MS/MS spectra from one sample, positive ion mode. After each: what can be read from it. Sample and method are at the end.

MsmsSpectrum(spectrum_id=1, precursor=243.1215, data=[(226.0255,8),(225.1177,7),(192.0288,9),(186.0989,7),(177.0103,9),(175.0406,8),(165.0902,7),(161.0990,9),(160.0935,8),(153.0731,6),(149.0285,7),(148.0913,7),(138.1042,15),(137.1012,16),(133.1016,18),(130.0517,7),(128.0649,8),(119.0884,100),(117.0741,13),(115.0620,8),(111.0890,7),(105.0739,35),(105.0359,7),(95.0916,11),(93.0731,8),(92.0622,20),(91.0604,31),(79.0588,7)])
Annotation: Tentative composition C12H19O5+. Some main peaks are unassigned, so the spectrum may be mixed. Elutes at 207 s.

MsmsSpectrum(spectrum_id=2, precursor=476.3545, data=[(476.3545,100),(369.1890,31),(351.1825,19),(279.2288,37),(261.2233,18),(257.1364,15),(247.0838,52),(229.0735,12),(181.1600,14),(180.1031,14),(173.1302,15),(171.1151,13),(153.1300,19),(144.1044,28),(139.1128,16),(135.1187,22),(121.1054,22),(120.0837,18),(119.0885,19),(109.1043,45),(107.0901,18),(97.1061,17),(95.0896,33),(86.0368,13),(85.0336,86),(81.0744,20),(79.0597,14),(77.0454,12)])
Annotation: By mass alone: 139.1128 C9H15O+. Elutes at 262 s.

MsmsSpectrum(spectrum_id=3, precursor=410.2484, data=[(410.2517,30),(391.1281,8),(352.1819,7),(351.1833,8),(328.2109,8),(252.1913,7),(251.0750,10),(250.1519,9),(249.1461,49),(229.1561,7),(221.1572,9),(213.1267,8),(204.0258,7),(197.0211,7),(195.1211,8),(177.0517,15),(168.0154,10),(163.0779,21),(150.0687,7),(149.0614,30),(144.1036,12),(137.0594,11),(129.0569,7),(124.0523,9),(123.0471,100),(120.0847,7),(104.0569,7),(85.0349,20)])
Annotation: Tentative composition C22H36NO6+. A better scan would help confirm this. Some main peaks are unassigned, so the spectrum may be mixed. Elutes at 264 s.

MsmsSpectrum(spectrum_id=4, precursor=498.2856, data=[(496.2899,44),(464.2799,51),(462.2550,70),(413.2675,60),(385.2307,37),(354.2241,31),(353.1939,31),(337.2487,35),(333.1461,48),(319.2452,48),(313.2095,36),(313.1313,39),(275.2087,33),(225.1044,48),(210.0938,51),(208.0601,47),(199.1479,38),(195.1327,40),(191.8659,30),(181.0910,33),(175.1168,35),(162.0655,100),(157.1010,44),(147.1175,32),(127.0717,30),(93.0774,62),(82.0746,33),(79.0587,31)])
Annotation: Tentative composition C26H44NO6S+. Elutes at 330 s.

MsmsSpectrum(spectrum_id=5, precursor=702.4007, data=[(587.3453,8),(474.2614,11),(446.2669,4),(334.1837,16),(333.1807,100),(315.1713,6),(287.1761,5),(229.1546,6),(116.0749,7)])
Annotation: No annotation. Elutes at 355 s.

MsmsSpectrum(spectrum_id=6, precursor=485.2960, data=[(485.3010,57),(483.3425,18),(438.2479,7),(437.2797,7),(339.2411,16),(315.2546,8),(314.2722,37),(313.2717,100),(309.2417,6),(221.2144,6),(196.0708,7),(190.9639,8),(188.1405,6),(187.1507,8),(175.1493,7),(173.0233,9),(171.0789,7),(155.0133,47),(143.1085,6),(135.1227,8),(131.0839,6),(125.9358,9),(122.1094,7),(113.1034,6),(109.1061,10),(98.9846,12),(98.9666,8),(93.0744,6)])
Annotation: Tentative composition C24H47NaO6P+. Another ion of the same compound would help confirm this. Elutes at 409 s.

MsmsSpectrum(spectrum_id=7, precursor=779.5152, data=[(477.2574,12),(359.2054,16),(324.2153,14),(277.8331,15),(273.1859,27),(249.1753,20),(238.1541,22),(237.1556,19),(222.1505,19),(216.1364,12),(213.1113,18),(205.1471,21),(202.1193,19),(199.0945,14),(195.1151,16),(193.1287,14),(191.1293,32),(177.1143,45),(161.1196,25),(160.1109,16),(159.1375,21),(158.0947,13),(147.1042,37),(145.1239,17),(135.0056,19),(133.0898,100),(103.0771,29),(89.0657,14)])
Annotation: Tentative composition C44H76O9P+. Another ion of the same compound would help confirm this. Some main peaks are unassigned, so the spectrum may be mixed. Elutes at 570 s.

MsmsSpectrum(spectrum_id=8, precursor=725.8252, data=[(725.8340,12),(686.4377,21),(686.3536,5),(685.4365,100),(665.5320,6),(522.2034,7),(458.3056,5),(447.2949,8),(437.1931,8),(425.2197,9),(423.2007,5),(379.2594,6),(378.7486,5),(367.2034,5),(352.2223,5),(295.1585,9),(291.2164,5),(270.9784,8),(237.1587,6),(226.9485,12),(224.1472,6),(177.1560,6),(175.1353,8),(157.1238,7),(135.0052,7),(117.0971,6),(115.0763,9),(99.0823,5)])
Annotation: By mass alone: 157.1238 C9H17O2+, 115.0763 C6H11O2+. Elutes at 690 s.

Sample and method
Sample origin: Mus musculus
MS platform: maXis 4G
Study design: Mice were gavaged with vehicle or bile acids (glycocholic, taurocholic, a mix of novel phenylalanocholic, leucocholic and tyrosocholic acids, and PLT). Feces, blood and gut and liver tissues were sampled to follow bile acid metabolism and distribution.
Time: time point 3
Material: feces
Treatment: taurocholic acid gavage
Extract: methanol-water (7:3)
Data set: Bile acids gavage experiment
